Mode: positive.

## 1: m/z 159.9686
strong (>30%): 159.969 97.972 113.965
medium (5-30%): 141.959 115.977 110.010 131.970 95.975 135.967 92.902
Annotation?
Reads as inorganic or metal-containing ion. Observed at 598 s.

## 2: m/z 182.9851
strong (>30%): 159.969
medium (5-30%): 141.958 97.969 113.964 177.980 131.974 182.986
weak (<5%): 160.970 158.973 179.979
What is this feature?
Reads as inorganic or metal-containing ion. Observed at 599 s.

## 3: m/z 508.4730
strong (>30%): 226.216 [C14H28NO+] 244.226 [C14H30NO2+]
medium (5-30%): 254.248 [C16H32NO+] 508.470 [precursor] 282.276 [C18H36NO+] 227.220 245.229 308.296 [C20H38NO+] 326.305 [C20H40NO2+] 272.259 [C16H34NO2+]
Identity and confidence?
Likely the lipid Cer 32:2;O2 (C32H61NO3, [M+H]+). Observed at 587 s.

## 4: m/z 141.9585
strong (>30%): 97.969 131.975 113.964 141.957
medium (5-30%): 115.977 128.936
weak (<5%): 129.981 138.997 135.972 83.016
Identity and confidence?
Reads as inorganic or metal-containing ion. Observed at 600 s.

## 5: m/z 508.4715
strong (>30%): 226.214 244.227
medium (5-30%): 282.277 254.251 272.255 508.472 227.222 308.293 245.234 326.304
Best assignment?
Tentative composition C32H62NO3+. This scan alone may not settle the call. Some main peaks are unassigned, so the spectrum may be mixed. Observed at 588 s.

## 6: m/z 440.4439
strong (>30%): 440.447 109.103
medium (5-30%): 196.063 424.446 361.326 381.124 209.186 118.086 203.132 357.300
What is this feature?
Tentative composition C28H58NO2+. This scan alone may not settle the call. Observed at 587 s.

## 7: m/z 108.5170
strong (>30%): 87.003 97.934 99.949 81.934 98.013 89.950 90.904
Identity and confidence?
Reads as inorganic or metal-containing ion. This scan alone may not settle the call. Observed at 598 s.

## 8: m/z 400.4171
strong (>30%): 400.413 [precursor] 382.405 [C25H52NO+]
medium (5-30%): 299.158 352.395 [C24H50N+] 98.069 199.079 338.370
weak (<5%): 383.398 300.154 338.402
What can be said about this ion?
Ion formula C25H54NO2+; adduct and structure open. This scan alone may not settle the call. Observed at 588 s.

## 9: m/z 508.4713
strong (>30%): 254.247 [C16H32NO+]
medium (5-30%): 272.254 226.215 [C14H28NO+] 244.228 [C14H30NO2+] 255.253 282.281 [C18H36NO+] 290.255 311.328 [C21H43O+] 301.293 97.065 [C6H9O+]
What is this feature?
Tentative composition C32H62NO3+. Observed at 591 s.

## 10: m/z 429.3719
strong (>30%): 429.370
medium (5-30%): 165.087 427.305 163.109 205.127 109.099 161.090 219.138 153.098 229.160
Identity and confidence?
Tentative composition C29H49O2+. Observed at 587 s.

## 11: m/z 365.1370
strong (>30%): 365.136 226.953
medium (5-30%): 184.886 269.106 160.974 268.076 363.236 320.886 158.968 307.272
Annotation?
Tentative composition C20H22NaO5+. Another ion of the same compound would help confirm this. Some main peaks are unassigned, so the spectrum may be mixed. Observed at 596 s.

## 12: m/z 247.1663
strong (>30%): 124.087 [C6H10N3+] 247.169 [precursor]
medium (5-30%): 226.891
weak (<5%): 125.093 155.014 223.998 206.151 107.064 165.113 159.974
What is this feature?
Ion formula C12H19N6+; adduct and structure open. This scan alone may not settle the call. Observed at 599 s.

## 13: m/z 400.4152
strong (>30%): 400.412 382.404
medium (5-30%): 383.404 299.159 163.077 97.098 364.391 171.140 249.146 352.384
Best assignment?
Ion formula C25H54NO2+; adduct and structure open. This scan alone may not settle the call. Observed at 585 s.

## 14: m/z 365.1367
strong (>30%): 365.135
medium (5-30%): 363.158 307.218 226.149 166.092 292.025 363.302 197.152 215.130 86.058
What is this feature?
Tentative composition C20H22NaO5+. Another ion of the same compound would help confirm this. Observed at 591 s.

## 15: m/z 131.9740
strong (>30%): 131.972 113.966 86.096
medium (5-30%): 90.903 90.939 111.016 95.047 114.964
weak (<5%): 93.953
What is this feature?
Reads as inorganic or metal-containing ion. Observed at 600 s.

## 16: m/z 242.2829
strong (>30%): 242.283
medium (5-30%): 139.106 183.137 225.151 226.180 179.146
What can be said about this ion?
Tentative composition C16H36N+. Observed at 590 s.

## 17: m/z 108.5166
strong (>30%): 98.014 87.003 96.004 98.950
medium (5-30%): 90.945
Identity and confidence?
Reads as inorganic or metal-containing ion. This scan alone may not settle the call. Observed at 597 s.

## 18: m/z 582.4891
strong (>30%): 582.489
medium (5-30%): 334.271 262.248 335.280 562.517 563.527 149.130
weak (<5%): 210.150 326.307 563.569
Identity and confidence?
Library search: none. No confident formula. Observed at 592 s.

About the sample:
Organism: Homo sapiens
Mass spectrometer: maXis
Preparation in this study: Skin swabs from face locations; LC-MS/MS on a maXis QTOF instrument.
Material: facial skin swab
Time: day 1, 8 hours after first use
Treatment: Colgate facial cleanser
Project: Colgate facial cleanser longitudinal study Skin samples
Tags: Facial cleanser, skin, temporal
